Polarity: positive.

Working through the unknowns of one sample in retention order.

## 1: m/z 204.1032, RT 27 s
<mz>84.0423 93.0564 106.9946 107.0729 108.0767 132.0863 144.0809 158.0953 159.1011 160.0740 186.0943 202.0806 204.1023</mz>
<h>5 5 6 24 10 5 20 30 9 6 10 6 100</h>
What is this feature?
Losses from the precursor: C2H4O2 to 144.0809. Small ions: 144.0809 C10H10N+. No confident formula. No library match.

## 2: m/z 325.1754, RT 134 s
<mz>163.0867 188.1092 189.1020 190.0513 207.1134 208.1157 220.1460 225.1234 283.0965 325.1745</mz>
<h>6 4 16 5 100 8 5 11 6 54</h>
<assignment>"C9H11N2O+ (loss of C7H14O4)" "" "C11H13N2O+ (loss of C5H12O4)" "" "C11H15N2O2+ (loss of C5H10O3)" "" "" "C11H17N2O3+ (loss of C5H8O2)" "" "C16H25N2O5+ (precursor)"</assignment>
Best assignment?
Tentative composition C16H25N2O5+. A better scan would help confirm this.

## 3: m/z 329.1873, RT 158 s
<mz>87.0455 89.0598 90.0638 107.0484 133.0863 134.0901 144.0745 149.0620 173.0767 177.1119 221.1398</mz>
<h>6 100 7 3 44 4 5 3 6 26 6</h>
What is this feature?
Small ions: 133.0863 C6H13O3+, 89.0598 C4H9O2+. Tentative formulas, best first: C17H30O4P+ 0.16. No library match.

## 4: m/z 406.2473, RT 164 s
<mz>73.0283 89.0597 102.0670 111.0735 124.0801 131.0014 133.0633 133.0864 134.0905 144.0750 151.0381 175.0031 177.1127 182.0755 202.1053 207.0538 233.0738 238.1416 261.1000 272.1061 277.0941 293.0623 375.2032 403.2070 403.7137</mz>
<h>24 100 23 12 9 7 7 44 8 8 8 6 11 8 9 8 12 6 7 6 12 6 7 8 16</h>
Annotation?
Small ions: 133.0864 C6H13O3+, 89.0597 C4H9O2+, 73.0283 C3H5O2+. No confident formula. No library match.

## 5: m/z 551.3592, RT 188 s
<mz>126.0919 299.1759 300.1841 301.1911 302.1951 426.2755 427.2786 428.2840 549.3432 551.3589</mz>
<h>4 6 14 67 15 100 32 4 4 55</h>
<assignment>"C7H12NO+" "C18H23N2O2+" "C18H24N2O2+•" "C18H25N2O2+" "" "C25H36N3O3+ (loss of C7H11NO)" "" "" "" "C32H47N4O4+ (precursor)"</assignment>
What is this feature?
Tentative composition C32H47N4O4+.

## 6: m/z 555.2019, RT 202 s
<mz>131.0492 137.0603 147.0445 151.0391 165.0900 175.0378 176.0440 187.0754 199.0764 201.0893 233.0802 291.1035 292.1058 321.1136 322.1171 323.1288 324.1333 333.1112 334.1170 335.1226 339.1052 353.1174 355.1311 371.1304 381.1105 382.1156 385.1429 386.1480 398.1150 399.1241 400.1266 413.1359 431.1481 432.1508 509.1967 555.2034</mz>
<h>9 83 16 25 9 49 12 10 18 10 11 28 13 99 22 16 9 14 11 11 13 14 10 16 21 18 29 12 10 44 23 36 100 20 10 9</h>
<assignment>"C9H7O+" "C8H9O2+" "C9H7O2+" "C8H7O3+" "" "" "" "C12H11O2+" "C13H11O2+" "" "C13H13O4+" "" "" "C20H17O4+" "" "C20H19O4+" "" "" "" "" "" "C24H17O3+" "" "" "" "" "C25H21O4+ (loss of C8H10O4)" "" "" "C25H19O5+ (loss of C8H12O3)" "" "" "C26H23O6+ (loss of C7H8O2)" "" "C32H29O6+ (loss of CH2O2)" "C33H31O8+ (precursor)"</assignment>
What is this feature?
Ion C33H31O8+, likely [M+H]+ of C33H30O8; structure open.

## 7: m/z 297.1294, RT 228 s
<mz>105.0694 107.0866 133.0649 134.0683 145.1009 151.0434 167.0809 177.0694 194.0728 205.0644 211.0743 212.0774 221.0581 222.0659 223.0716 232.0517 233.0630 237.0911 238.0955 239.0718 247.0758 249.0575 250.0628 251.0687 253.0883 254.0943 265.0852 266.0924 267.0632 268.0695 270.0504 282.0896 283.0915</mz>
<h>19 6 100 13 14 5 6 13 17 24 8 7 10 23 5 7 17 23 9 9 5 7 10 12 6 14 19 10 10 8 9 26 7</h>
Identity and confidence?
Small ions: 145.1009 C11H13+, 105.0694 C8H9+. No confident formula. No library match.

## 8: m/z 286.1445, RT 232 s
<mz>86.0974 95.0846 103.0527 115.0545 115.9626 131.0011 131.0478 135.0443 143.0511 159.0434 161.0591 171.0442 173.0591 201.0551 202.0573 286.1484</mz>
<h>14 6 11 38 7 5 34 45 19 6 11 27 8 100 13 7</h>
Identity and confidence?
Tentative formulas, best first: C17H20NO3+ 0.72. Top candidate: [M+H]+ of C17H19NO3. Assuming C17H20NO3+: fragments: 201.0551 C12H9O3+, 173.0591 C11H9O2+, 171.0442 C11H7O2+, 161.0591 C10H9O2+, 159.0434 C10H7O2+, 135.0443 C8H7O2+, 115.0545 C9H7+, 86.0974 C5H12N+. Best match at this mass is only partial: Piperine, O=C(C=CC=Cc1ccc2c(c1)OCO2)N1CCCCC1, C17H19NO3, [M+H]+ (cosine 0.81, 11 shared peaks).

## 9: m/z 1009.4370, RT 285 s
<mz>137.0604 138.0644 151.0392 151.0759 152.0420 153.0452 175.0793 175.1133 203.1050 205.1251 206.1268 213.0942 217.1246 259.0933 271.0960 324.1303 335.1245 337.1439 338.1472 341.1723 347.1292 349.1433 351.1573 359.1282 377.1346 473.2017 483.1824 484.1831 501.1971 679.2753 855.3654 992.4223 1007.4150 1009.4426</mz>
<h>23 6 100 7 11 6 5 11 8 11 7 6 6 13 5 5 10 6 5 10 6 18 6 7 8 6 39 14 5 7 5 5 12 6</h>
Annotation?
Small ions: 151.0759 C9H11O2+, 137.0604 C8H9O2+. No confident formula. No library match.

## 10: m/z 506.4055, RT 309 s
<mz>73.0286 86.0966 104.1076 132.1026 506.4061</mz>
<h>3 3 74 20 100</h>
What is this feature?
Small ions: 132.1026 C6H14NO2+, 104.1076 C5H14NO+. Tentative formulas, best first: C27H56NO7+ 0.82. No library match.

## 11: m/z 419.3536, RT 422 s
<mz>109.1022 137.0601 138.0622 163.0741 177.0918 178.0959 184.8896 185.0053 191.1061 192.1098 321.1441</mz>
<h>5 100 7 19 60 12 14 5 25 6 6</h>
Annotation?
Small ions: 137.0601 C8H9O2+. Tentative formulas, best first: C27H47O3+ 0.43. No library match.

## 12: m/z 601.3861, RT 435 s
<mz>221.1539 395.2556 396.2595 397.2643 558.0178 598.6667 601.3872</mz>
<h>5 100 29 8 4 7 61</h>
<assignment>"C14H21O2+" "C24H36NaO3+" "" "" "" "" "C37H54NaO5+ (precursor)"</assignment>
Identity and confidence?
Tentative composition C37H54NaO5+. Another ion of the same compound would help confirm this.

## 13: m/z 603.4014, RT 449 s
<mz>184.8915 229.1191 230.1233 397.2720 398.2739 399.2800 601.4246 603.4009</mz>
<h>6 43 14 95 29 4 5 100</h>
<assignment>"" "" "" "C24H38NaO3+" "" "" "" "C37H56NaO5+ (precursor)"</assignment>
Which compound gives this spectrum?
Tentative composition C37H56NaO5+.

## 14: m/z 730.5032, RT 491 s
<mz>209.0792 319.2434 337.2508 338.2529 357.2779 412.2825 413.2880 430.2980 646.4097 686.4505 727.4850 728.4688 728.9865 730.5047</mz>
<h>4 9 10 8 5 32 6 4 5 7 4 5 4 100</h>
<assignment>"" "C24H31+" "C17H38O4P+" "C16H36NO6+" "" "C19H43NO6P+" "" "" "C33H61NO9P+ (loss of C6H12)" "C37H67O9P+•" "" "" "" "C39H73NO9P+ (precursor)"</assignment>
Identity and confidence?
Tentatively the lipid PS 33:1 (C39H74NO10P, [M+H-H2O]+). A better scan would help confirm this.

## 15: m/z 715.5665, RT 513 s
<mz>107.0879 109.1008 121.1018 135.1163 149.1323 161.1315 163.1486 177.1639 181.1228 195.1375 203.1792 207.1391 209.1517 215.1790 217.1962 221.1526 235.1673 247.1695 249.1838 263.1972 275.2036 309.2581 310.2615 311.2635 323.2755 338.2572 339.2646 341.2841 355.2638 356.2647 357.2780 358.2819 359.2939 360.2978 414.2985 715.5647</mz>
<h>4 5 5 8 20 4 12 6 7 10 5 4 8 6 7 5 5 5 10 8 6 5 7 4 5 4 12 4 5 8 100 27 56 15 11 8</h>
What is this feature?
Small ions: 163.1486 C12H19+, 149.1323 C11H17+. No confident formula. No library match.

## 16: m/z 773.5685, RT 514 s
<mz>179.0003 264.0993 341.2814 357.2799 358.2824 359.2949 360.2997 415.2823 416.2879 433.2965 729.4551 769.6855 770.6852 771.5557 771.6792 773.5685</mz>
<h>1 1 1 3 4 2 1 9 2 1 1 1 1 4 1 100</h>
<assignment>"" "" "C22H38NaO+" "C24H37O2+" "" "C24H39O2+" "" "C24H40NaO4+" "" "C26H41O5+" "" "" "" "" "" "C48H78NaO6+ (precursor)"</assignment>
Annotation?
Ion C48H78NaO6+, likely [M+Na]+ of C48H78O6; structure open. Another ion of the same compound would help confirm this.
